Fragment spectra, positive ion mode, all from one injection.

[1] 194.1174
(58.065) 146 [C3H8N+]; (81.070) 51 [C6H9+]; (89.060) 138; (95.085) 49 [C7H11+]; (133.086) 42; (133.101) 43 [C10H13+]; (135.044) 309 [C8H7O2+]; (135.117) 42 [C10H15+]; (136.087) 47; (149.060) 41 [C9H9O2+]; (152.081) 54; (153.054) 51; (175.148) 57; (194.117) 999 [precursor]
Assignment: C11H16NO2+; most likely C11H15NO2 as [M+H]+. No structure assigned. It comes off at 9.4 min.

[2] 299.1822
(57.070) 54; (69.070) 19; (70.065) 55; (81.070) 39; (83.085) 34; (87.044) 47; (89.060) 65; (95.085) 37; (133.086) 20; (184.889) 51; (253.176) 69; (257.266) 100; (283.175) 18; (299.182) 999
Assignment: Mass differences fit CH2O2 to 253.176. Fragments with one fitting formula: 133.086 C6H13O3+, 95.085 C7H11+, 89.060 C4H9O2+, 87.044 C4H7O2+, 83.085 C6H11+, 81.070 C6H9+, 70.065 C4H8N+, 69.070 C5H9+, 57.070 C4H9+. It comes off at 9.4 min.

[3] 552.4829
(57.070) 251 [C4H9+]; (71.085) 265 [C5H11+]; (73.065) 50 [C4H9O+]; (83.085) 50 [C6H11+]; (85.101) 204 [C6H13+]; (89.060) 999; (97.101) 68 [C7H13+]; (111.117) 39; (130.086) 93; (133.086) 503; (177.112) 167; (283.175) 125 [C12H27O7+]; (341.340) 41; (535.456) 173 [C30H63O7+]
Assignment: [M+NH4]+ of C30H62O7; a weak lead is CCCCCCCCCCCCCCCCCCOCCOCCOCCOCCOCCOCCO or something close to it. It comes off at 9.4 min.
Possible structures for C30H62O7 [M+NH4]+ (probability): CCCCCCCCCCCCCCCCCCOCCOCCOCCOCCOCCOCCO: 0.67; other: 0.33

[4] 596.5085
(57.070) 242 [C4H9+]; (71.086) 269 [C5H11+]; (73.065) 65 [C4H9O+]; (83.085) 50 [C6H11+]; (85.101) 197 [C6H13+]; (89.060) 999; (97.101) 69 [C7H13+]; (117.091) 53 [C6H13O2+]; (130.086) 87; (133.086) 591; (177.112) 198; (327.201) 103 [C14H31O8+]; (341.341) 55; (579.482) 150 [C32H67O8+]
Assignment: [M+NH4]+ of C32H66O8; a weak lead is CCCCCCCCCCCCCCCCCCOCCOCCOCCOCCOCCOCCOCCO or something close to it. It comes off at 9.4 min.
Possible structures for C32H66O8 [M+NH4]+ (probability): CCCCCCCCCCCCCCCCCCOCCOCCOCCOCCOCCOCCOCCO: 0.51; other: 0.49

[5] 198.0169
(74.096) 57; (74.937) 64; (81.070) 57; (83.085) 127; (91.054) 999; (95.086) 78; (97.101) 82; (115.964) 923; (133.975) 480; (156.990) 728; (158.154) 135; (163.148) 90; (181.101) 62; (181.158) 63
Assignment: No annotation. It comes off at 9.4 min.

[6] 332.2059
(58.065) 265 [C3H8N+]; (71.086) 54 [C5H11+]; (91.054) 523 [C7H7+]; (95.085) 60 [C7H11+]; (105.033) 47 [C7H5O+]; (119.085) 241 [C9H11+]; (149.060) 999 [C9H9O2+]; (150.063) 48; (228.878) 46; (240.268) 340; (267.888) 59; (268.872) 47; (290.902) 45; (291.201) 58
Assignment: Ion formula probably C16H30NO6+. The call may need more than this one scan. It comes off at 9.4 min.

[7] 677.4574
(57.070) 22 [C4H9+]; (59.049) 22 [C3H7O+]; (67.054) 36 [C5H7+]; (97.101) 26 [C7H13+]; (109.101) 58 [C8H13+]; (125.096) 27 [C8H13O+]; (195.099) 53 [C9H16NaO3+]; (211.094) 68 [C9H16NaO4+]; (227.127) 33 [C12H19O4+]; (421.219) 71 [C21H34NaO7+]; (467.371) 25; (489.354) 110 [C28H50NaO5+]; (505.349) 100 [C28H50NaO6+]; (677.458) 999 [precursor]
Assignment: Ion formula probably C37H66NaO9+. It comes off at 9.4 min.

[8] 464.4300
(57.070) 312 [C4H9+]; (59.049) 72 [C3H7O+]; (71.085) 334 [C5H11+]; (85.101) 256 [C6H13+]; (89.060) 999; (97.101) 54 [C7H13+]; (107.070) 88 [C4H11O3+]; (130.086) 104; (133.086) 434; (151.097) 57 [C6H15O4+]; (177.112) 90; (195.123) 341 [C8H19O5+]; (447.404) 331 [C26H55O5+]; (448.408) 60
Assignment: [M+NH4]+ of C26H54O5; a weak lead is 2-[2-[2-(2-octadecoxyethoxy)ethoxy]ethoxy]ethanol, CCCCCCCCCCCCCCCCCCOCCOCCOCCOCCO or something close to it. It comes off at 9.5 min.
Possible structures for C26H54O5 [M+NH4]+ (probability): 2-[2-[2-(2-octadecoxyethoxy)ethoxy]ethoxy]ethanol, CCCCCCCCCCCCCCCCCCOCCOCCOCCOCCO: 0.67; other: 0.33

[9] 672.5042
(59.049) 149 [C3H7O+]; (67.054) 212 [C5H7+]; (71.086) 167 [C5H11+]; (97.101) 257 [C7H13+]; (109.101) 406 [C8H13+]; (125.096) 418 [C8H13O+]; (173.117) 150 [C9H17O3+]; (189.112) 456 [C9H17O4+]; (227.127) 999 [C12H19O4+]; (381.227) 275; (399.237) 480 [C21H35O7+]; (467.373) 417 [C28H51O5+]; (483.367) 333 [C28H51O6+]; (637.466) 337 [C37H65O8+]
Assignment: Ion formula probably C37H70NO9+. It comes off at 9.5 min.

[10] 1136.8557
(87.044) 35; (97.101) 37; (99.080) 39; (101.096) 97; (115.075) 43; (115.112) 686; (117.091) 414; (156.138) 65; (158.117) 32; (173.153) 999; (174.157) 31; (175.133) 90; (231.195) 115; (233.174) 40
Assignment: Fragments with one fitting formula: 173.153 C10H21O2+, 156.138 C9H18NO+, 117.091 C6H13O2+, 115.112 C7H15O+, 101.096 C6H13O+. It comes off at 9.5 min.

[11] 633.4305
(57.070) 17 [C4H9+]; (59.049) 39 [C3H7O+]; (71.085) 29 [C5H11+]; (81.070) 27 [C6H9+]; (89.059) 29; (95.085) 36 [C7H11+]; (109.101) 65 [C8H13+]; (195.099) 33 [C9H16NaO3+]; (349.159) 32; (377.231) 14 [C22H33O5+]; (405.224) 54 [C21H34NaO6+]; (439.341) 33 [C26H47O5+]; (461.323) 107 [C26H46NaO5+]; (633.432) 999 [precursor]
Assignment: Ion formula probably C35H62NaO8+. This ion alone may not settle the call. It comes off at 9.5 min.

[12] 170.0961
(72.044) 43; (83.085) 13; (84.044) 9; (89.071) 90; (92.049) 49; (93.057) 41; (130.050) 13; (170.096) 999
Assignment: Composition C12H12N+; not identified further. May be an in-source fragment. It comes off at 9.5 min.

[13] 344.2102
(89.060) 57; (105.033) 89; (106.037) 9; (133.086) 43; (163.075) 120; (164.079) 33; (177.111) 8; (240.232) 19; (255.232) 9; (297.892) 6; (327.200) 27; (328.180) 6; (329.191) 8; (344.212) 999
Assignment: Fragments with one fitting formula: 133.086 C6H13O3+, 89.060 C4H9O2+. It comes off at 9.5 min.

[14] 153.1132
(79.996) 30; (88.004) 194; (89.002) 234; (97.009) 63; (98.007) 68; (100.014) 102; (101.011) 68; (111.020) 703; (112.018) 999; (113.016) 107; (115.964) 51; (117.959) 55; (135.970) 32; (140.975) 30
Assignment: Composition C7H13N4+; not identified further. A better scan would help confirm this. Some main peaks are unassigned, so the spectrum may be mixed. It comes off at 9.6 min.

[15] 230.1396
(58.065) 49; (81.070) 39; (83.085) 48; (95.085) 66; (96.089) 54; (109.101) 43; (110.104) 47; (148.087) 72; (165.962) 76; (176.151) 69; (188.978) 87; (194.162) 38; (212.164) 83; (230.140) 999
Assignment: Composition C12H16N5+; not identified further. A better scan would help confirm this. It comes off at 9.6 min.

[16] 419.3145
(57.070) 492 [C4H9+]; (64.016) 17; (71.086) 999 [C5H11+]; (72.089) 26; (85.101) 604 [C6H13+]; (86.104) 18; (89.059) 27; (127.148) 19; (149.023) 803 [C8H5O3+]; (150.027) 23; (167.034) 47 [C8H7O4+]; (190.049) 27; (246.915) 12; (317.207) 13
Assignment: C26H43O4+; most likely C26H42O4 as [M+H]+. No structure assigned. It comes off at 9.6 min.
Possible structures for C26H42O4 [M+H]+ (probability): Diisononyl phthalate, CC(C)CCCCCCOC(=O)c1ccccc1C(=O)OCCCCCCC(C)C: 0.30; Bis(3,5,5-trimethylhexyl) phthalate, CC(CCOC(=O)c1ccccc1C(=O)OCCC(C)CC(C)(C)C)CC(C)(C)C: 0.05; bis(2,4-dimethylheptyl) benzene-1,2-dicarboxylate, CCCC(C)CC(C)COC(=O)c1ccccc1C(=O)OCC(C)CC(C)CCC: 0.03; other: 0.62

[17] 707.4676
(59.049) 371 [C3H7O+]; (70.001) 110; (81.069) 79 [C6H9+]; (87.044) 77 [C4H7O2+]; (89.059) 108; (117.090) 87 [C6H13O2+]; (133.085) 82; (225.108) 85; (495.260) 85; (505.346) 40; (519.363) 88 [C29H52NaO6+]; (607.385) 73; (663.450) 42; (707.466) 999 [precursor]
Assignment: C38H68NaO10+; most likely C38H68O10 as [M+Na]+. No structure assigned. A better scan would help confirm this. It comes off at 9.6 min.

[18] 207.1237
(59.049) 132 [C3H7O+]; (73.065) 566 [C4H9O+]; (83.060) 158 [C4H7N2+]; (115.964) 566; (124.087) 290 [C6H10N3+]; (133.975) 215; (148.087) 250 [C8H10N3+]; (156.991) 356; (165.113) 999 [C8H13N4+]; (166.097) 305 [C8H12N3O+]; (184.002) 143; (190.097) 77 [C10H12N3O+]; (191.143) 85; (207.123) 465 [precursor]
Assignment: Ion formula probably C10H15N4O+. It comes off at 9.6 min.

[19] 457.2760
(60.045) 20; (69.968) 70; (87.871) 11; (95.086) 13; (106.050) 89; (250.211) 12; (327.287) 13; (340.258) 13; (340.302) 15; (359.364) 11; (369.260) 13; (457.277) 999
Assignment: Ion formula probably C28H41O3S+. A better scan would help confirm this. It comes off at 9.7 min.

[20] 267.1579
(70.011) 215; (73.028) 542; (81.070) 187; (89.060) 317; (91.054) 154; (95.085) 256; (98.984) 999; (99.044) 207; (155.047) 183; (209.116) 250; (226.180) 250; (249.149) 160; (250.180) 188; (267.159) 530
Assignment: Fragments with one fitting formula: 99.044 C5H7O2+, 95.085 C7H11+, 91.054 C7H7+, 89.060 C4H9O2+, 81.070 C6H9+, 73.028 C3H5O2+. It comes off at 9.7 min.

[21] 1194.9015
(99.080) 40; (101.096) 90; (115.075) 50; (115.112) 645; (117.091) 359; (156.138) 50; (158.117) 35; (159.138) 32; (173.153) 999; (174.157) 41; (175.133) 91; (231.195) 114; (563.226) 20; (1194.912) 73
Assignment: Fragments with one fitting formula: 173.153 C10H21O2+, 117.091 C6H13O2+, 115.112 C7H15O+, 101.096 C6H13O+. It comes off at 9.7 min.

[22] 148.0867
(66.034) 34 [C4H4N+]; (67.029) 127 [C3H3N2+]; (81.045) 17 [C4H5N2+]; (105.033) 287; (105.070) 13; (106.040) 12 [C5H4N3+]; (107.060) 114 [C6H7N2+]; (108.056) 25 [C5H6N3+]; (108.068) 54 [C6H8N2+•]; (122.071) 74 [C6H8N3+]; (123.964) 36; (124.967) 17; (140.082) 24; (148.087) 999 [precursor]
Assignment: Ion formula probably C8H10N3+. It comes off at 9.7 min.

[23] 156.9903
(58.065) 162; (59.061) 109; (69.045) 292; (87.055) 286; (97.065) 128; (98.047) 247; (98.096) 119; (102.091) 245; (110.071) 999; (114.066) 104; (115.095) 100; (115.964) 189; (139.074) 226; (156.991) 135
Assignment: Not annotated. It comes off at 9.7 min.

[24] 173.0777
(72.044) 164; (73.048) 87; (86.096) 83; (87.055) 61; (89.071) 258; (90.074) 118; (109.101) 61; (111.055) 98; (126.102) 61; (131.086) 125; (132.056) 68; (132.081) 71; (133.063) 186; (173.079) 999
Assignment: Fragments with one fitting formula: 111.055 C5H7N2O+. It comes off at 9.7 min.

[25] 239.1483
(69.070) 91 [C5H9+]; (73.028) 94 [C3H5O2+]; (81.070) 102 [C6H9+]; (85.076) 51; (89.060) 999 [C4H9O2+]; (95.086) 235 [C7H11+]; (109.101) 109 [C8H13+]; (111.044) 97 [C6H7O2+]; (130.086) 117; (130.159) 138; (133.086) 416 [C6H13O3+]; (195.122) 95 [C8H19O5+]; (198.185) 125; (239.149) 94 [precursor]
Assignment: C10H23O6+; most likely C10H22O6 as [M+H]+. No structure assigned. It comes off at 9.7 min.
Possible structures for C10H22O6 [M+H]+ (probability): pentaethylene glycol, OCCOCCOCCOCCOCCO: 0.43; 4-[2-[2-(2-hydroxyethoxy)ethoxy]ethoxy]butane-1,3-diol, OCCOCCOCCOCC(O)CCO: 0.04; other: 0.53

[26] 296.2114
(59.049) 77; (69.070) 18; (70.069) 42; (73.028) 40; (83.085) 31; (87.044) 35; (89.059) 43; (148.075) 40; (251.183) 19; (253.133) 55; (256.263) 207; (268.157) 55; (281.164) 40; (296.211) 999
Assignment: Fragments with one fitting formula: 89.059 C4H9O2+, 87.044 C4H7O2+, 83.085 C6H11+, 73.028 C3H5O2+, 69.070 C5H9+, 59.049 C3H7O+. It comes off at 9.7 min.

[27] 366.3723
(57.070) 311 [C4H9+]; (69.070) 355 [C5H9+]; (71.085) 230 [C5H11+]; (81.070) 227 [C6H9+]; (83.085) 405 [C6H11+]; (95.085) 265 [C7H11+]; (97.101) 433 [C7H13+]; (109.101) 178 [C8H13+]; (111.117) 192 [C8H15+]; (121.101) 190 [C9H13+]; (135.117) 194 [C10H15+]; (331.335) 242 [C24H43+]; (349.346) 341 [C24H45O+]; (366.372) 999 [precursor]
Assignment: C24H48NO+; most likely C24H47NO as [M+H]+. No structure assigned. It comes off at 9.8 min.

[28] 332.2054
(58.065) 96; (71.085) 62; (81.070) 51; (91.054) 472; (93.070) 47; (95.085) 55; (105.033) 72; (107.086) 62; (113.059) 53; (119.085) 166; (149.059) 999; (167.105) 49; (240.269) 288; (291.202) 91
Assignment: Fragments with one fitting formula: 119.085 C9H11+, 107.086 C8H11+, 95.085 C7H11+, 91.054 C7H7+, 81.070 C6H9+, 71.085 C5H11+, 58.065 C3H8N+. It comes off at 9.8 min.

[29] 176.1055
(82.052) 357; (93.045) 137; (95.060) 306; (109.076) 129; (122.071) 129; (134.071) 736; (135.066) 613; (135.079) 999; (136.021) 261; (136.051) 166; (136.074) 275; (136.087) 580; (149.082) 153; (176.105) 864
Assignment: Fragments with one fitting formula: 149.082 C7H9N4+, 136.087 C7H10N3+, 135.066 C6H7N4+, 134.071 C7H8N3+, 122.071 C6H8N3+, 109.076 C6H9N2+. It comes off at 9.8 min.

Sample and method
Source given for the study: built environment
Mass spectrometer: Q Exactive
Material: leather surface swab
Setting: research building
Method: C18 positive ESI Q Exactive Plus
Extract: 50% ethanol
Surface location: couch_Rarmrest
Project: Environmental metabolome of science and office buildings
Tags: built environment
